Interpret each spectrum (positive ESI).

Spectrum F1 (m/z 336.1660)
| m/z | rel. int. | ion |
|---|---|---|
| 52.9472 | 23 |  |
| 69.0684 | 29 | C5H9+ |
| 71.0132 | 19 | C3H3O2+ |
| 93.0409 | 17 |  |
| 119.0351 | 100 |  |
| 134.0595 | 16 | C8H8NO+ |
| 136.0617 | 52 | C5H6N5+ |
| 148.0587 | 23 |  |
| 196.0741 | 15 | C13H10NO+ (loss of C2H12N4O3) |
| 233.1092 | 20 |  |
Assignment: Ion formula probably C15H22N5O4+. RT = 71 s

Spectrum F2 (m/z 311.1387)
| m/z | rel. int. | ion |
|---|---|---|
| 56.9410 | 17 |  |
| 65.0385 | 16 | C5H5+ |
| 77.0389 | 100 | C6H5+ |
| 78.0409 | 14 |  |
| 79.0541 | 28 | C6H7+ |
| 85.0391 | 27 | C3H5N2O+ |
| 91.0542 | 95 | C7H7+ |
| 103.0538 | 47 | C8H7+ |
| 107.0483 | 78 | C7H7O+ |
| 114.0410 | 20 |  |
Assignment: [M+H]+ of C18H18N2O3; a weak lead is cyclo(L-Tyr-Phe), O=C1NC(Cc2ccc(O)cc2)C(=O)NC1Cc1ccccc1 or something close to it. RT = 73 s.
Ranked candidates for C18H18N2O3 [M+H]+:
- cyclo(L-Tyr-Phe), O=C1NC(Cc2ccc(O)cc2)C(=O)NC1Cc1ccccc1: 0.33
- not listed: 0.67

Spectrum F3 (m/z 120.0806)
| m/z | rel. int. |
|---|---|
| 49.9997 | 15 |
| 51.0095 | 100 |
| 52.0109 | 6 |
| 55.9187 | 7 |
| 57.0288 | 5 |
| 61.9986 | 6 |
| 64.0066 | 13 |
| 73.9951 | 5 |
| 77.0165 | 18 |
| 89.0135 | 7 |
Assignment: Ion formula C8H10N+; adduct and structure open. A better scan would help confirm this. RT = 76 s

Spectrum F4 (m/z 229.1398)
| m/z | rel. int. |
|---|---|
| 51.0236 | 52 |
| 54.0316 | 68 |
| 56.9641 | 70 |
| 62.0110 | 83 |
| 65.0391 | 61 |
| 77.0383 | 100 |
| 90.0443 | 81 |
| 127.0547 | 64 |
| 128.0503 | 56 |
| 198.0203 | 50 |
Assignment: By mass alone: 51.0236 C4H3+. RT = 83 s

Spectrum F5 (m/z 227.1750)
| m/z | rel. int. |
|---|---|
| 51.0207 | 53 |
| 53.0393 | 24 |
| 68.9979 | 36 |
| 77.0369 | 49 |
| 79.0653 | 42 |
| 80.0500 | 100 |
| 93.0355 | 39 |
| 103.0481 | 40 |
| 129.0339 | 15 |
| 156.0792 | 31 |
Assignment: Ion formula probably C12H23N2O2+. A better scan would help confirm this. Some main peaks are unassigned, so the spectrum may be mixed. RT = 87 s

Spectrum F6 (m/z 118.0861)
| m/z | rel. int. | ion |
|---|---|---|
| 50.0146 | 59 |  |
| 51.0222 | 100 | C4H3+ (loss of CH9NO2) |
| 52.0246 | 18 |  |
| 53.0371 | 6 | C4H5+ (loss of CH7NO2) |
| 55.9350 | 6 |  |
| 58.0645 | 14 | C3H8N+ (loss of C2H4O2) |
| 60.0711 | 12 |  |
| 63.0198 | 9 |  |
Assignment: Ion formula probably C5H12NO2+. RT = 90 s

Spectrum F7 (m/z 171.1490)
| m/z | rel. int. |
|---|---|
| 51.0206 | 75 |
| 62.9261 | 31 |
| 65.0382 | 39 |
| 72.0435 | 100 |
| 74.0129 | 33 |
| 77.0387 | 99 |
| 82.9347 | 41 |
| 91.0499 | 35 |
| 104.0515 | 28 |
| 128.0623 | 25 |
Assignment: Ion formula C9H19N2O+; adduct and structure open. A better scan would help confirm this. Some main peaks are unassigned, so the spectrum may be mixed. RT = 94 s

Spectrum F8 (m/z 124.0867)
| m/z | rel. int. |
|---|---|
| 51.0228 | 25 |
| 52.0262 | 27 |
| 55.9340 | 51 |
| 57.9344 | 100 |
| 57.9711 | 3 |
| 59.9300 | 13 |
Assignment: Likely inorganic or metal-containing ion. RT = 96 s

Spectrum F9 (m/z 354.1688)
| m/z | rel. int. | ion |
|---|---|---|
| 77.0395 | 23 | C6H5+ |
| 115.0547 | 75 | C9H7+ |
| 116.0577 | 20 |  |
| 127.0545 | 84 | C10H7+ |
| 128.0556 | 38 |  |
| 133.0344 | 23 |  |
| 154.0638 | 100 | C11H8N+ |
| 166.0620 | 25 |  |
| 167.0720 | 21 |  |
| 170.0588 | 83 | C11H8NO+ (loss of C10H16O3) |
Assignment: Ion formula probably C21H24NO4+. RT = 97 s

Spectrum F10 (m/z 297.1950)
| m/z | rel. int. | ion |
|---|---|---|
| 63.0223 | 82 | C5H3+ |
| 65.0391 | 84 | C5H5+ |
| 77.0380 | 100 | C6H5+ |
| 80.0477 | 53 | C5H6N+ |
| 91.0514 | 43 |  |
| 115.0544 | 39 | C9H7+ (loss of C10H18N2O) |
| 152.0611 | 60 |  |
| 167.0713 | 50 |  |
| 179.0700 | 50 |  |
| 181.0847 | 37 |  |
Assignment: Likely formula C19H24N2O ([M+H]+, ion C19H25N2O+). A better scan would help confirm this. RT = 100 s

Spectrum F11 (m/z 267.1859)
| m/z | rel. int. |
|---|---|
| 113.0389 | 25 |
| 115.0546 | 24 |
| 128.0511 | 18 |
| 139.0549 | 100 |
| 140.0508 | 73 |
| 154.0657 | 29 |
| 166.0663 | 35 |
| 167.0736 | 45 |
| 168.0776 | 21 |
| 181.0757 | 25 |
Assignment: Reads as calcium adduct ion (CaC14H29NO+). RT = 102 s

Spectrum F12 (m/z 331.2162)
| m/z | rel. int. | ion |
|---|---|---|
| 143.0716 | 16 |  |
| 144.0812 | 14 | C10H10N+ (loss of C13H17N) |
| 156.0814 | 22 | C11H10N+ (loss of C12H17N) |
| 157.0879 | 22 |  |
| 158.0956 | 100 | C11H12N+ (loss of C12H15N) |
| 171.1046 | 35 |  |
| 258.1234 | 16 |  |
| 259.1289 | 12 |  |
| 285.1356 | 32 |  |
| 299.1528 | 35 |  |
Assignment: Tentatively CN1C(=CC2=[N+](C)c3ccccc3C2(C)C)C(C)(C)c2ccccc21 (C23H27N2, [M]+). RT = 103 s.
Ranked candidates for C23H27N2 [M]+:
- CN1C(=CC2=[N+](C)c3ccccc3C2(C)C)C(C)(C)c2ccccc21: 0.59
- not listed: 0.41

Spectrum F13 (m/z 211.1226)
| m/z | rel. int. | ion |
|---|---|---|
| 51.0225 | 100 | C4H3+ (loss of C10H12N2) |
| 65.0383 | 87 | C5H5+ (loss of C9H10N2) |
| 77.0387 | 81 | C6H5+ (loss of C8H10N2) |
| 78.0466 | 41 |  |
| 89.0385 | 92 | C7H5+ (loss of C7H10N2) |
| 91.0541 | 76 | C7H7+ (loss of C7H8N2) |
| 115.0543 | 39 | C9H7+ (loss of C5H8N2) |
| 139.0542 | 76 | C11H7+ (loss of C3H8N2) |
| 140.0531 | 40 |  |
| 167.0702 | 60 |  |
Assignment: Likely formula C14H14N2 ([M+H]+, ion C14H15N2+). RT = 108 s

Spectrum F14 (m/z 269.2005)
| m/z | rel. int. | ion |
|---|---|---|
| 66.0451 | 14 |  |
| 77.0382 | 15 | C6H5+ phenyl |
| 80.0490 | 100 | C5H6N+ (loss of C13H19N) |
| 93.0580 | 18 |  |
| 107.0601 | 60 | C6H7N2+ (loss of C12H18) |
| 108.0665 | 12 |  |
| 116.0615 | 9 |  |
| 139.0550 | 9 | C11H7+ (loss of C7H18N2) |
| 166.0642 | 14 |  |
| 168.0746 | 21 |  |
Assignment: [M+H]+ of C18H24N2, probably 6PPD, CC(C)CC(C)Nc1ccc(Nc2ccccc2)cc1. Likely class: Organonitrogen compounds. RT = 109 s.
Ranked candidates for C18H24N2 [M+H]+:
- 6PPD, CC(C)CC(C)Nc1ccc(Nc2ccccc2)cc1: 0.86
- 4-N-hexan-2-yl-1-N-phenylbenzene-1,4-diamine, CCCCC(C)Nc1ccc(Nc2ccccc2)cc1: 0.04
- not listed: 0.10

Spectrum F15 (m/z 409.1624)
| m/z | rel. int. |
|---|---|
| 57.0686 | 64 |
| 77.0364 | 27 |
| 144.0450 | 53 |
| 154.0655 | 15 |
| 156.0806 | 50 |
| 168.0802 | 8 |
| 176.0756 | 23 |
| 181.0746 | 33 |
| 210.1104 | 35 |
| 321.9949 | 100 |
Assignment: By mass alone: 156.0806 C11H10N+, 57.0686 C4H9+. RT = 111 s

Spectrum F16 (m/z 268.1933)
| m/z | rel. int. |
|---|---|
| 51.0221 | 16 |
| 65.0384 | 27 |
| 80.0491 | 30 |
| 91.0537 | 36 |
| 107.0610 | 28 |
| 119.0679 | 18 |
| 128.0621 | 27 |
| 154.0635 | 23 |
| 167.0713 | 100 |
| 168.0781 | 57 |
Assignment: No annotation. RT = 112 s

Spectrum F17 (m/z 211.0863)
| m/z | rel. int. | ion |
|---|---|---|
| 51.0233 | 22 | C4H3+ (loss of C9H8N2O) |
| 63.0227 | 35 | C5H3+ (loss of C8H8N2O) |
| 65.0379 | 41 | C5H5+ (loss of C8H6N2O) |
| 89.0377 | 50 | C7H5+ (loss of C6H6N2O) |
| 113.0389 | 36 | C9H5+ (loss of C4H6N2O) |
| 114.0408 | 20 |  |
| 115.0527 | 100 | C9H7+ (loss of C4H4N2O) |
| 116.0583 | 33 |  |
| 139.0495 | 22 |  |
| 140.0487 | 64 | C10H6N+ (loss of C3H5NO) |
Assignment: Likely formula C13H10N2O ([M+H]+, ion C13H11N2O+). RT = 115 s

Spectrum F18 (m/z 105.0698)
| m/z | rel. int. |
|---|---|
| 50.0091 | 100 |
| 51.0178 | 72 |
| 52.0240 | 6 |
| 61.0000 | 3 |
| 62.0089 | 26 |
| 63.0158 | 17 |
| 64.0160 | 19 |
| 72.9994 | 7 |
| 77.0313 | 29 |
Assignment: Ion formula C8H9+; adduct and structure open. Some main peaks are unassigned, so the spectrum may be mixed. RT = 116 s

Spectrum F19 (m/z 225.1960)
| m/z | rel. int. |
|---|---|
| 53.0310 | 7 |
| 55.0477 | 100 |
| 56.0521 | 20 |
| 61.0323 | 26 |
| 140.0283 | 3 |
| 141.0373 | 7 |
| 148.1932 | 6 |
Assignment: Ion formula probably C13H25N2O+. A better scan would help confirm this. Some main peaks are unassigned, so the spectrum may be mixed. RT = 118 s

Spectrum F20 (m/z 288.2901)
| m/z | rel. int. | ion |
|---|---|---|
| 51.0218 | 6 | C4H3+ |
| 55.0557 | 10 |  |
| 57.0692 | 100 | C4H9+ |
| 68.0456 | 10 |  |
| 70.0635 | 15 | C4H8N+ |
| 71.0676 | 13 |  |
| 78.0411 | 4 |  |
| 80.0506 | 11 |  |
Assignment: Ion formula probably C17H38NO2+. RT = 119 s.
Ranked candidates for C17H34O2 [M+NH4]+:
- Isopropyl myristate, CCCCCCCCCCCCCC(=O)OC(C)C: 0.14
- 7-Methyloctyl octanoate, CCCCCCCC(=O)OCCCCCCC(C)C: 0.06
- Nonyl octanoate, CCCCCCCCCOC(=O)CCCCCCC: 0.05
- octyl 7-methyloctanoate, CCCCCCCCOC(=O)CCCCCC(C)C: 0.05
- not listed: 0.70

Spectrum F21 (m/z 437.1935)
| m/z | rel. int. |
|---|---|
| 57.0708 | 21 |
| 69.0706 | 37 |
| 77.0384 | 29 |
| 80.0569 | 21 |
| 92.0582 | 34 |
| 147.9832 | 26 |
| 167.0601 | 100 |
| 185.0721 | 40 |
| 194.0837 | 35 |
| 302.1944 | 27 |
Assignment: Ion formula probably C24H30NaO6+. A better scan would help confirm this. Some main peaks are unassigned, so the spectrum may be mixed. RT = 133 s

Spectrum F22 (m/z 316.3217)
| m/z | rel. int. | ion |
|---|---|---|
| 55.0537 | 20 | C4H7+ |
| 56.0494 | 13 | C3H6N+ |
| 57.0701 | 100 | C4H9+ |
| 70.0651 | 9 | C4H8N+ |
| 79.0519 | 15 |  |
| 88.0784 | 11 |  |
| 92.0489 | 21 |  |
| 144.0947 | 11 |  |
| 167.0683 | 20 |  |
| 226.0869 | 9 |  |
Assignment: [M+H]+ of C19H41NO2; a weak lead is 2-[2-hydroxyethyl(pentadecyl)amino]ethanol, CCCCCCCCCCCCCCCN(CCO)CCO or something close to it. Likely class: Organonitrogen compounds. A better scan would help confirm this. RT = 133 s.
Ranked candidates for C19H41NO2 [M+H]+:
- 2-[2-hydroxyethyl(pentadecyl)amino]ethanol, CCCCCCCCCCCCCCCN(CCO)CCO: 0.51
- not listed: 0.49

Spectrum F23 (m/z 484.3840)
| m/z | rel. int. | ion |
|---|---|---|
| 55.0542 | 38 | C4H7+ |
| 57.0699 | 100 | C4H9+ |
| 59.0484 | 11 | C3H7O+ |
| 70.0644 | 10 |  |
| 71.0846 | 17 | C5H11+ |
| 73.0276 | 12 | C3H5O2+ |
| 73.0648 | 18 | C4H9O+ |
| 83.0866 | 11 | C6H11+ |
| 85.0655 | 14 | C5H9O+ |
| 89.0593 | 21 | C4H9O2+ |
Assignment: [M+NH4]+ of C24H50O8; a weak lead is CCCCCCCCCCOCCOCCOCCOCCOCCOCCOCCO or something close to it. Likely class: Organooxygen compounds. A better scan would help confirm this. RT = 139 s.
Ranked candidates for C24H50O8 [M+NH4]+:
- CCCCCCCCCCOCCOCCOCCOCCOCCOCCOCCO: 0.54
- CC(C)CCCCCCCOCCOCCOCCOCCOCCOCCOCCO: 0.03
- not listed: 0.43

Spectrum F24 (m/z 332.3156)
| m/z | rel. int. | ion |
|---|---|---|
| 56.0495 | 100 | C3H6N+ |
| 57.0696 | 48 | C4H9+ |
| 59.0354 | 18 |  |
| 60.0423 | 15 |  |
| 65.0358 | 11 |  |
| 70.0655 | 16 | C4H8N+ |
| 77.0411 | 17 |  |
| 88.0757 | 81 | C4H10NO+ |
| 156.0782 | 14 |  |
| 272.1313 | 17 |  |
Assignment: Ion formula probably C19H42NO3+. RT = 140 s

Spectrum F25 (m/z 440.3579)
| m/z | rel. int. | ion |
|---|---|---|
| 55.0553 | 19 | C4H7+ |
| 57.0699 | 100 | C4H9+ |
| 58.0731 | 16 |  |
| 72.0886 | 15 |  |
| 89.0584 | 27 | C4H9O2+ |
| 120.0898 | 13 |  |
| 130.0603 | 12 |  |
| 144.0797 | 20 |  |
| 211.0840 | 17 |  |
| 271.1257 | 15 |  |
Assignment: [M+NH4]+ of C22H46O7; a weak lead is CCCCCCCCCCOCCOCCOCCOCCOCCOCCO or something close to it. A better scan would help confirm this. RT = 141 s.
Ranked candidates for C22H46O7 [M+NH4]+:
- CCCCCCCCCCOCCOCCOCCOCCOCCOCCO: 0.65
- not listed: 0.35

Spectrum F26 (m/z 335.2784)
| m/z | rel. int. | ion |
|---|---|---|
| 57.0700 | 100 | C4H9+ |
| 70.9578 | 41 |  |
| 77.0387 | 21 | C6H5+ |
| 79.0527 | 26 | C6H7+ |
| 81.0341 | 15 | C5H5O+ |
| 108.0400 | 44 |  |
| 145.0613 | 27 |  |
| 209.0843 | 10 |  |
Assignment: Likely formula C18H38O5 ([M+H]+, ion C18H39O5+). Likely class: Organooxygen compounds. A better scan would help confirm this. RT = 142 s.
Ranked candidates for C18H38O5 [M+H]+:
- 2-[2-[2-(2-decoxyethoxy)ethoxy]ethoxy]ethanol, CCCCCCCCCCOCCOCCOCCOCCO: 0.42
- 2-[2-[2-[2-(3-methylnonoxy)ethoxy]ethoxy]ethoxy]ethanol, CCCCCCC(C)CCOCCOCCOCCOCCO: 0.05
- not listed: 0.53

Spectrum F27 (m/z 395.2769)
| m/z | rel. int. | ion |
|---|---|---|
| 53.0020 | 26 | C3HO+ |
| 55.0183 | 31 | C3H3O+ |
| 72.9380 | 25 |  |
| 77.0382 | 27 | C6H5+ |
| 83.0486 | 30 | C5H7O+ |
| 91.0549 | 100 | C7H7+ |
| 92.0558 | 30 |  |
| 119.0848 | 45 | C9H11+ |
| 144.0793 | 21 |  |
| 170.0902 | 20 |  |
Assignment: Likely formula C23H38O5 ([M+H]+, ion C23H39O5+). A better scan would help confirm this. RT = 146 s.
Ranked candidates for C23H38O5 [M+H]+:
- Gemeprost, CCCCC(C)(C)C(O)C=CC1C(O)CC(=O)C1CCCCC=CC(=O)OC: 0.18
- not listed: 0.82

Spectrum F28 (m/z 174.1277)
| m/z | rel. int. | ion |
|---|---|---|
| 51.0239 | 73 | C4H3+ (loss of C8H13N) |
| 65.0382 | 89 | C5H5+ (loss of C7H11N) |
| 77.0388 | 96 | C6H5+ (loss of C6H11N) |
| 78.0454 | 23 |  |
| 89.0367 | 100 | C7H5+ (loss of C5H11N) |
| 103.0557 | 14 |  |
| 115.0520 | 16 |  |
| 117.0561 | 20 |  |
| 130.0646 | 20 | C9H8N+ (loss of C3H8) |
| 143.0685 | 14 |  |
Assignment: Tentatively 2,2,4-Trimethyl-1,2-dihydroquinoline, CC1=CC(C)(C)Nc2ccccc21 (C12H15N, [M+H]+). RT = 147 s.
Ranked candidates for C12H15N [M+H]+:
- 2,2,4-Trimethyl-1,2-dihydroquinoline, CC1=CC(C)(C)Nc2ccccc21: 0.55
- not listed: 0.45

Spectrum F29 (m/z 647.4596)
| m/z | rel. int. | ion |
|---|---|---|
| 57.0697 | 100 | C4H9+ |
| 58.0729 | 7 |  |
| 91.0541 | 13 | C7H7+ |
| 95.0484 | 5 |  |
| 105.0706 | 11 | C8H9+ |
| 119.0838 | 6 | C9H11+ |
| 141.0092 | 11 |  |
| 147.1165 | 76 | C11H15+ |
| 148.1197 | 6 |  |
| 235.0515 | 39 |  |
Assignment: Tentatively Irgafos 168, CC(C)(C)c1ccc(OP(Oc2ccc(C(C)(C)C)cc2C(C)(C)C)Oc2ccc(C(C)(C)C)cc2C(C)(C)C)c(C(C)(C)C)c1 (C42H63O3P, [M+H]+). Likely class: Benzene and substituted derivatives. RT = 154 s.
Ranked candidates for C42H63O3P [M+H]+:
- Irgafos 168, CC(C)(C)c1ccc(OP(Oc2ccc(C(C)(C)C)cc2C(C)(C)C)Oc2ccc(C(C)(C)C)cc2C(C)(C)C)c(C(C)(C)C)c1: 0.53
- not listed: 0.47

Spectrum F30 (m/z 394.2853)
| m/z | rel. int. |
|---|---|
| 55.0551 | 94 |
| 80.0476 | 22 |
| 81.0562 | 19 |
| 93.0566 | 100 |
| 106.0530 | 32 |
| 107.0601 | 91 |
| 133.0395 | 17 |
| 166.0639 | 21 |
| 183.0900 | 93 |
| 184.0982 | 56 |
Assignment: By mass alone: 55.0551 C4H7+. RT = 159 s

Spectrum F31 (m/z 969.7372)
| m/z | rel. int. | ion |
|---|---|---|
| 57.0703 | 38 | C4H9+ |
| 67.0555 | 18 | C5H7+ |
| 69.0690 | 18 | C5H9+ |
| 71.0845 | 17 | C5H11+ |
| 93.0712 | 18 | C7H9+ |
| 335.2204 | 100 |  |
| 336.2235 | 27 |  |
| 657.4974 | 30 | C37H69O9+ |
| 658.5076 | 16 |  |
| 685.4503 | 26 |  |
Assignment: Ion formula probably C57H102NaO10+. RT = 174 s

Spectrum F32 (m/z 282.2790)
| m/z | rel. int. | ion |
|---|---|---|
| 53.0396 | 7 | C4H5+ |
| 55.0152 | 6 |  |
| 55.0535 | 100 | C4H7+ |
| 57.0601 | 6 |  |
| 61.0828 | 7 |  |
| 67.0569 | 17 |  |
| 79.0525 | 12 | C6H7+ |
| 80.0598 | 11 |  |
| 119.0707 | 11 |  |
| 139.0533 | 6 |  |
Assignment: Ion formula C18H36NO+; adduct and structure open. A better scan would help confirm this. RT = 177 s

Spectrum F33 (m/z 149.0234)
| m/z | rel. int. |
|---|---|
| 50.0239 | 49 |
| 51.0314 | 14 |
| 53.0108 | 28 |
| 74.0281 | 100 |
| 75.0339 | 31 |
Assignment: Ion formula probably C8H5O3+. Some main peaks are unassigned, so the spectrum may be mixed. RT = 184 s

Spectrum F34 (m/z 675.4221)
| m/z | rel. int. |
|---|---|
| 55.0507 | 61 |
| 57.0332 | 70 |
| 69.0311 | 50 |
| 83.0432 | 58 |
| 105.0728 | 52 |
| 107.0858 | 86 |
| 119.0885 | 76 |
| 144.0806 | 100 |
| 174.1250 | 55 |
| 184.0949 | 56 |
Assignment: By mass alone: 144.0806 C10H10N+, 107.0858 C8H11+, 57.0332 C3H5O+. RT = 190 s

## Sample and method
Source: Antarctic bacteria
Mass spectrometer: Agilent QTOF
Study design: Antarctic bacterial strains were grown in several culture media and exposed to elicitors (sodium nitroprusside, lipopolysaccharide, coculture) to activate silent secondary metabolite production. Ethyl acetate extracts were profiled by LC-QTOF-MS/MS and molecular networking, with uninoculated media as controls.
Medium: IMA
Project: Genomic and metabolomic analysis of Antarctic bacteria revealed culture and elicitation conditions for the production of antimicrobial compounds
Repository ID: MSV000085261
